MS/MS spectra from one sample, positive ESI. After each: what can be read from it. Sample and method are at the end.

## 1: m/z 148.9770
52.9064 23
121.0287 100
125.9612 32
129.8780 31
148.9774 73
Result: Reads as inorganic or metal-containing ion. Observed at 14.5 min.

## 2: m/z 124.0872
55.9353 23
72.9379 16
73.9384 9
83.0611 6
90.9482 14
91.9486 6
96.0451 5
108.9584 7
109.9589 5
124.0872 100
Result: Reads as inorganic or metal-containing ion. Observed at 14.5 min.

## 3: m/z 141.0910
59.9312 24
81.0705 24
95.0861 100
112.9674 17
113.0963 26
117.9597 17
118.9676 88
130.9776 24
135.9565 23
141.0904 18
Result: Ion C8H13O2+, likely [M+H]+ of C8H12O2; structure open. Much of the strong signal is not assigned to this ion. Observed at 14.5 min.

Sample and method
Instrument: Q Exactive
This injection: method: iterative inclusion list acquisition; run type: blank
Title: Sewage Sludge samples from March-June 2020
